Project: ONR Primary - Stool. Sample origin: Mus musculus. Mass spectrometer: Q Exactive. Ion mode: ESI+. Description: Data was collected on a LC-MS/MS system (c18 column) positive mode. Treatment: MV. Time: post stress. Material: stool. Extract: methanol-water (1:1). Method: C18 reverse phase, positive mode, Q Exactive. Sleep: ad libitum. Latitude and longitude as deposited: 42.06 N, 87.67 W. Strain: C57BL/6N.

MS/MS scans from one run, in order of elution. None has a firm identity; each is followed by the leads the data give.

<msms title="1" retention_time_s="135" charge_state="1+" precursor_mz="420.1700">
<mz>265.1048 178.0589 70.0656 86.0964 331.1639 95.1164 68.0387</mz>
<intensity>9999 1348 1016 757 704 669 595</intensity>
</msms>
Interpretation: By mass alone: 86.0964 C5H12N+, 70.0656 C4H8N+.

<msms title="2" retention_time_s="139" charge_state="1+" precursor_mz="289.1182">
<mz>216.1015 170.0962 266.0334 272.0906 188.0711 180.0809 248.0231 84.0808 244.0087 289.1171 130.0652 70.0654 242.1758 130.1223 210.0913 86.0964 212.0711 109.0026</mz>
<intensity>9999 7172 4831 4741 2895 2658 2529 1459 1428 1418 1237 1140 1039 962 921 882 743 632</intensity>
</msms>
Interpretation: Ion C15H17N2O4+, likely [M+H]+ of C15H16N2O4; structure open. Estimated probability 0.85.
Fragment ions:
70.0654 C4H8N+
84.0808 C5H10N+
86.0964 C5H12N+
109.0026 C4HN2O2+
130.0652 C9H8N+
170.0962 C12H12N+
180.0809 C13H10N+
188.0711 C11H10NO2+
210.0913 C14H12NO+ (CH5NO3 lost)
212.0711 C13H10NO2+ (C2H7NO2 lost)
216.1015 C13H14NO2+ (C2H3NO2 lost)
272.0906 C15H14NO4+ (NH3 lost)
289.1171 precursor
Structure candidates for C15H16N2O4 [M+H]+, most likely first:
O=C(O)CCC1NC(C(=O)O)Cc2c1[nH]c1ccccc21 26%
other 74%

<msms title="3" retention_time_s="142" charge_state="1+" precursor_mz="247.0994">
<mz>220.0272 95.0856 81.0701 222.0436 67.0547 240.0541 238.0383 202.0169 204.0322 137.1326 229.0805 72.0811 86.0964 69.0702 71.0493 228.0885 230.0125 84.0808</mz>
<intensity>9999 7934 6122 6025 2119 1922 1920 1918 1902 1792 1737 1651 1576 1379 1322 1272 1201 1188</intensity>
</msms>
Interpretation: By mass alone: 137.1326 C10H17+, 95.0856 C7H11+, 81.0701 C6H9+, 71.0493 C4H7O+, 69.0702 C5H9+, 67.0547 C5H7+.

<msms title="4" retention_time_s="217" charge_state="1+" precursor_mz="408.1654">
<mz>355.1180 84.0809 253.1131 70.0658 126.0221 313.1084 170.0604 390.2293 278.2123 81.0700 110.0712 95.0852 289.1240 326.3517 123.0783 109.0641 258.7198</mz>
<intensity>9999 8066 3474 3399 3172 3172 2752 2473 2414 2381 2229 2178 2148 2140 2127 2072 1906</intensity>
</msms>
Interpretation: Ion formula probably C20H26NO8+. Estimated probability 0.54.
Fragment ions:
70.0658 C4H8N+
81.0700 C6H9+
84.0809 C5H10N+
95.0852 C7H11+
109.0641 C7H9O+
170.0604 C11H8NO+
313.1084 C18H17O5+ (C2H9NO3 lost)
355.1180 C20H19O6+ (2 H2O + NH3 lost)

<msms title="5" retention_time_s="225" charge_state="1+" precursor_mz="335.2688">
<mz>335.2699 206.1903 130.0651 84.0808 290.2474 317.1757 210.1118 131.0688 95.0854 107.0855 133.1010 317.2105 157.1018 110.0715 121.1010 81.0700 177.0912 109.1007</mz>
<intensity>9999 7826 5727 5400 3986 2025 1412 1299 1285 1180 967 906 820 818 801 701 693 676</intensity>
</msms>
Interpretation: Ion formula probably C20H35N2O2+. Estimated probability 0.76.
Fragment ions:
81.0700 C6H9+
84.0808 C5H10N+
95.0854 C7H11+
107.0855 C8H11+
109.1007 C8H13+
121.1010 C9H13+
130.0651 C9H8N+
133.1010 C10H13+
157.1018 C12H13+
177.0912 C11H13O2+
206.1903 C14H24N+
290.2474 C19H32NO+ (CH3NO lost)
335.2699 precursor

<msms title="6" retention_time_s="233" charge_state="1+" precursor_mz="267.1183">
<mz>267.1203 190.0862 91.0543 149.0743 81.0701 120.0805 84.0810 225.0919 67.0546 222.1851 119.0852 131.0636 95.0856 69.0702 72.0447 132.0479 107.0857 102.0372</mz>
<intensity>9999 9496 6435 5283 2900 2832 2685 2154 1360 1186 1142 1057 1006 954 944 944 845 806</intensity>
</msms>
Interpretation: By mass alone: 107.0857 C8H11+, 91.0543 C7H7+, 84.0810 C5H10N+, 81.0701 C6H9+, 72.0447 C3H6NO+, 69.0702 C5H9+, 67.0546 C5H7+. Commonly read as 91.0543 (benzyl or tropylium), 84.0810 (lysine or pipecolate immonium), though other structures fit.

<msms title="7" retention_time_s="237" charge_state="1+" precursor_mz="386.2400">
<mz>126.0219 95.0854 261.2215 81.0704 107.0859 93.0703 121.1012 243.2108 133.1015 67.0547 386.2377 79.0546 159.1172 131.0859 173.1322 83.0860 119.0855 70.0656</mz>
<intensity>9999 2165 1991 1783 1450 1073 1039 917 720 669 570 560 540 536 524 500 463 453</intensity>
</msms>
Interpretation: By mass alone: 173.1322 C13H17+, 159.1172 C12H15+, 133.1015 C10H13+, 131.0859 C10H11+, 121.1012 C9H13+, 107.0859 C8H11+, 95.0854 C7H11+, 93.0703 C7H9+, 81.0704 C6H9+, 79.0546 C6H7+, 67.0547 C5H7+.

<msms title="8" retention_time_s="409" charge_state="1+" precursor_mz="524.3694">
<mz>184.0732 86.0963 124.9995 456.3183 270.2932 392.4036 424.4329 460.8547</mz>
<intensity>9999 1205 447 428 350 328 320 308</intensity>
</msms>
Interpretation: Ion formula probably C26H55NO7P+. This scan alone may not settle the call. Estimated probability 0.84.
Fragment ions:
86.0963 C5H12N+
124.9995 C2H6O4P+
184.0732 C5H15NO4P+
